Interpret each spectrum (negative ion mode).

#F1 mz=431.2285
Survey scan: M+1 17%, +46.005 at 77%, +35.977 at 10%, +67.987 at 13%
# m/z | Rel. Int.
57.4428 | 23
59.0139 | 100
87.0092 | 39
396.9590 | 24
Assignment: The ion is C21H35O9-. This scan alone may not settle the call. Estimated probability 0.94. Observed at 372 s. Energy setting: 30.
Annotated peaks: 59.0139 C2H3O2-; 87.0092 C3H3O3-

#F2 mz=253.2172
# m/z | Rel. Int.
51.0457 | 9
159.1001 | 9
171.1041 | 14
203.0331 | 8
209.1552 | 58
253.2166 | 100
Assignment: Ion C16H29O2-, likely [M-H]- of C16H30O2; structure open. Estimated probability 0.75. The spectrum may be mixed. Observed at 372 s. Energy setting: 30.
Annotated peaks: 209.1552 C13H21O2- (loss of C3H8); 253.2166 C16H29O2- precursor

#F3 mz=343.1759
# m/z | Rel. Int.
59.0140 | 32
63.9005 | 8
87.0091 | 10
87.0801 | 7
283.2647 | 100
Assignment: The ion is C17H27O7-. This scan alone may not settle the call. Much of the strong signal is not assigned to this ion. The spectrum may be mixed. Observed at 372 s. Energy setting: 30.

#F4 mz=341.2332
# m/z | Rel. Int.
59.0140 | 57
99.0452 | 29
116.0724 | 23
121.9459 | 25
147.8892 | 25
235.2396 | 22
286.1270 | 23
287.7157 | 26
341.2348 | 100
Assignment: The ion is C19H33O5-. This scan alone may not settle the call. The spectrum may be mixed. Observed at 372 s. Energy setting: 30.

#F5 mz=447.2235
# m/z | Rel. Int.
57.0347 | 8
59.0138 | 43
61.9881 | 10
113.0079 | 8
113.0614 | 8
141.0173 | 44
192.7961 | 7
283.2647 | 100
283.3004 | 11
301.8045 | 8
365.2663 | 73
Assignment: Best ion formula, uncertain: C21H35O10-. Another ion of the same compound would help confirm this. Estimated probability 0.82. The spectrum may be mixed. Observed at 372 s. Energy setting: 30.
Annotated peaks: 57.0347 C3H5O-; 59.0138 C2H3O2-; 113.0614 C6H9O2-

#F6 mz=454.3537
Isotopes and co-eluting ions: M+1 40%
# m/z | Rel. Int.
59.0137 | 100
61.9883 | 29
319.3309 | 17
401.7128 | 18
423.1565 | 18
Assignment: Best ion formula, uncertain: C26H48NO5-. This scan alone may not settle the call. Estimated probability 0.83. Observed at 372 s. Energy setting: 30.
Annotated peaks: 59.0137 C2H3O2-

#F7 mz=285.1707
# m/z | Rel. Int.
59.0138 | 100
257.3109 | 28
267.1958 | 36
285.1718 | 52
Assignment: Best ion formula, uncertain: C15H25O5-. Estimated probability 0.64. The spectrum may be mixed. Observed at 372 s. Energy setting: 30.
Annotated peaks: 59.0138 C2H3O2-; 285.1718 C15H25O5- precursor

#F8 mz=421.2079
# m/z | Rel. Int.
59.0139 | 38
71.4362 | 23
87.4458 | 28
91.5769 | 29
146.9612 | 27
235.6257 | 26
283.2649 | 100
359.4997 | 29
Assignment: Best ion formula, uncertain: C19H33O10-. Another ion of the same compound would help confirm this. Much of the strong signal is not assigned to this ion. The spectrum may be mixed. Observed at 373 s. Energy setting: 30.

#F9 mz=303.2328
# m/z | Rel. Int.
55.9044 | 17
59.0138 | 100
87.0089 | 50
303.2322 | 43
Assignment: Ion C20H31O2-, likely [M-H]- of C20H32O2; structure open. This scan alone may not settle the call. Estimated probability 0.78. The spectrum may be mixed. Observed at 373 s. Energy setting: 30.
Annotated peaks: 59.0138 C2H3O2-; 303.2322 C20H31O2- precursor

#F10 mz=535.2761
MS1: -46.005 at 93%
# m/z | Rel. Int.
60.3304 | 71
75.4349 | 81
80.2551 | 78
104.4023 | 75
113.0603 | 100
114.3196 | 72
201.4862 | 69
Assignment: Best ion formula, uncertain: C25H43O12-. Another ion of the same compound would help confirm this. Much of the strong signal is not assigned to this ion. Observed at 373 s. Energy setting: 30.

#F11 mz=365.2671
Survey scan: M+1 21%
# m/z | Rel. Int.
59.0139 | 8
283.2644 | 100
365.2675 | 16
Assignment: Best ion formula, uncertain: C20H38NaO4-. Another ion of the same compound would help confirm this. Estimated probability 0.75. Observed at 373 s. Energy setting: 30.
Annotated peaks: 59.0139 C2H3O2-; 283.2644 C18H35O2- (loss of C2H3NaO2); 365.2675 C20H38NaO4- precursor

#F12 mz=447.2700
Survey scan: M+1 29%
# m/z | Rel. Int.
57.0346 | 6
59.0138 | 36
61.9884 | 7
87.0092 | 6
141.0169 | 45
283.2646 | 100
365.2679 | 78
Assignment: Unknown. Observed at 373 s. Energy setting: 30.

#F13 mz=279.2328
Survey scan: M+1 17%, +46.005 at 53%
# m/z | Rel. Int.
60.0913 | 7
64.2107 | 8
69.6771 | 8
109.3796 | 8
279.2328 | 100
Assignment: The ion is C18H31O2-. Another ion of the same compound would help confirm this. Observed at 373 s. Energy setting: 30.

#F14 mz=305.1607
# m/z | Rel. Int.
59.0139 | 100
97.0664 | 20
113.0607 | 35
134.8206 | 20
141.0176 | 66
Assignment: Best ion formula, uncertain: C14H25O7-. This scan alone may not settle the call. Estimated probability 0.83. The spectrum may be mixed. Observed at 374 s. Energy setting: 30.
Annotated peaks: 59.0139 C2H3O2-; 97.0664 C6H9O-; 113.0607 C6H9O2-

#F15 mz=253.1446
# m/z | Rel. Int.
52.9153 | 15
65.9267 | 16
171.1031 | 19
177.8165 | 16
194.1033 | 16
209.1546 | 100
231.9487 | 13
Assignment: Ion C14H21O4-, likely [M-H]- of C14H22O4; structure open. Estimated probability 0.82. The spectrum may be mixed. Observed at 374 s. Energy setting: 30.
Annotated peaks: 171.1031 C9H15O3- (loss of C5H6O); 209.1546 C13H21O2- (loss of CO2)
Possible structures for C14H22O4 [M-H]- (probability): C=C1C(=O)OC(CCCCCCCC)C1C(=O)O (29%); 4-methyl-2-octyl-5-oxo-2H-furan-3-carboxylic acid, CCCCCCCCC1OC(=O)C(C)=C1C(=O)O (3%); not listed (68%)

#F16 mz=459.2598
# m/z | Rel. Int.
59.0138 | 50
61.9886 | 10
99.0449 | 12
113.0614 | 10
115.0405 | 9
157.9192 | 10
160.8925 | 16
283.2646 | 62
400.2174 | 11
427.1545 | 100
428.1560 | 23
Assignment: Best ion formula, uncertain: C23H39O9-. This scan alone may not settle the call. The spectrum may be mixed. Observed at 374 s. Energy setting: 30.

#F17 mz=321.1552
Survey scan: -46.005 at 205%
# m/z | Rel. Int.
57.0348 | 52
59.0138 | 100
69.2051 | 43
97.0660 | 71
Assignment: Best ion formula, uncertain: C14H25O8-. Estimated probability 0.53. Observed at 374 s. Energy setting: 30.
Annotated peaks: 57.0348 C3H5O-; 59.0138 C2H3O2-; 97.0660 C6H9O-

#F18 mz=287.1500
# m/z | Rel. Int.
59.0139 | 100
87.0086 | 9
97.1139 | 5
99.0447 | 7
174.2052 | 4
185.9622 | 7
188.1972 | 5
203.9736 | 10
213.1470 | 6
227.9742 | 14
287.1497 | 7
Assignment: Best ion formula, uncertain: C14H23O6-. Estimated probability 0.57. The spectrum may be mixed. Observed at 374 s. Energy setting: 30.
Annotated peaks: 59.0139 C2H3O2-; 87.0086 C3H3O3-; 99.0447 C5H7O2-; 287.1497 C14H23O6- precursor

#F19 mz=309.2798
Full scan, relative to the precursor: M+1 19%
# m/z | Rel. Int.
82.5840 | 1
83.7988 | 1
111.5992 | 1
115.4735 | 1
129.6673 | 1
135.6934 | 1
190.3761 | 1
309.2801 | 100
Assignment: Best ion formula, uncertain: C20H37O2-. This scan alone may not settle the call. Observed at 375 s. Energy setting: 30.

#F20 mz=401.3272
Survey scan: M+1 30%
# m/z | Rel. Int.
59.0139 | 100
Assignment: Best ion formula, uncertain: C23H45O5-. Estimated probability 0.72. Observed at 375 s. Energy setting: 30.
Annotated peaks: 59.0139 C2H3O2-

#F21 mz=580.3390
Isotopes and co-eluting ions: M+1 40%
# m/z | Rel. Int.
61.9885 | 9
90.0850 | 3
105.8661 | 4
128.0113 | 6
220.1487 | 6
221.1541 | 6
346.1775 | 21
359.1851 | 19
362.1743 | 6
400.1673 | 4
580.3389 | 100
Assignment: Best ion formula, uncertain: C33H46N3O6-. Estimated probability 0.81. Observed at 375 s. Energy setting: 30.
Annotated peaks: 128.0113 C5H4O4-•; 221.1541 C14H21O2-; 346.1775 C18H24N3O4-; 359.1851 C19H25N3O4-•; 362.1743 C20H26O6-•; 580.3389 C33H46N3O6- precursor

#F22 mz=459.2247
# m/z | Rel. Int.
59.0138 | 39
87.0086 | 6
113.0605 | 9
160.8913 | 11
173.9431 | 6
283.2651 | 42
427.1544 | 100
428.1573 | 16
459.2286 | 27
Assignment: Not annotated. The spectrum may be mixed. Observed at 375 s. Energy setting: 30.

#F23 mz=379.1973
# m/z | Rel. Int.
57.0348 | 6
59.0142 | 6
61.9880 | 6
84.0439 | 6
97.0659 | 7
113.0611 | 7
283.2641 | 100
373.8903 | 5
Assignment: No confident match or formula. The spectrum may be mixed. Observed at 375 s. Energy setting: 30.

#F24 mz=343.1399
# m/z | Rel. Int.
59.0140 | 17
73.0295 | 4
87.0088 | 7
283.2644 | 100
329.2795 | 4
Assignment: Best ion formula, uncertain: C16H23O8-. This scan alone may not settle the call. Much of the strong signal is not assigned to this ion. The spectrum may be mixed. Observed at 375 s. Energy setting: 30.

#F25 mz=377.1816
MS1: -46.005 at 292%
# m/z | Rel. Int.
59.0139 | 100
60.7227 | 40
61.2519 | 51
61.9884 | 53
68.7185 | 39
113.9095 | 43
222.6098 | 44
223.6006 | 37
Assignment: Best ion formula, uncertain: C17H29O9-. This scan alone may not settle the call. Much of the strong signal is not assigned to this ion. Observed at 375 s. Energy setting: 30.

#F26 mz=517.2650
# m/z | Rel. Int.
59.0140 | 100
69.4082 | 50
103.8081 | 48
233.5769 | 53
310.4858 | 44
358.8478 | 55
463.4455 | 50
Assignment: Best ion formula, uncertain: C25H41O11-. This scan alone may not settle the call. Much of the strong signal is not assigned to this ion. The spectrum may be mixed. Observed at 375 s. Energy setting: 30.

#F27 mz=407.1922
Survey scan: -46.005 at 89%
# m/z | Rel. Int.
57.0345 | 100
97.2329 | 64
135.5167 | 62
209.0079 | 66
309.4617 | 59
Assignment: Best ion formula, uncertain: C18H31O10-. This scan alone may not settle the call. Much of the strong signal is not assigned to this ion. Observed at 375 s. Energy setting: 30.

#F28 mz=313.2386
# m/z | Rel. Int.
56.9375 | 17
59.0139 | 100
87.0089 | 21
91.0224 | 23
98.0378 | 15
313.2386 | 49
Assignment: The ion is C18H33O4-. This scan alone may not settle the call. Estimated probability 0.97. The spectrum may be mixed. Observed at 376 s. Energy setting: 30.
Annotated peaks: 59.0139 C2H3O2-; 87.0089 C3H3O3-; 313.2386 C18H33O4- precursor

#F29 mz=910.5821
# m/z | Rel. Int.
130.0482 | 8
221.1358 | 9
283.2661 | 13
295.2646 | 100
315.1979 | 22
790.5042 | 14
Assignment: Ion C49H85NO12P-, likely [M+HCOO]- of C48H84NO10P; structure open. Class: Glycerophospholipids. Estimated probability 0.72. Observed at 376 s. Energy setting: 30.
Annotated peaks: 295.2646 C19H35O2-; 790.5042 C44H73NO9P-
Possible structures for C48H84NO10P [M+HCOO]- (probability): CCCCCCCCC=CCCCCCCCCCC(=O)OCC(COP(=O)([O-])OCC[N+](C)(C)C)OC(=O)CCCC=CCC1C=CC(=O)C1C=CC(O)CCCCC (18%); CCCCCCCCC=CCCCCCCCCCC(=O)OC(COC(=O)CCCC=CCC1C=CC(=O)C1C=CC(O)CCCCC)COP(=O)([O-])OCC[N+](C)(C)C (11%); not listed (71%)

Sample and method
Acquired on: Thermo Orbitrap ID-X Tribrid
This injection: method: negative mode lipidomics, C18; run type: pooled QC; chromatography: Reversed phase; Thermo Accucore Vanquish C18+ UHPLC (100 x 2.1mm, 1.5um); material: Worms
Title: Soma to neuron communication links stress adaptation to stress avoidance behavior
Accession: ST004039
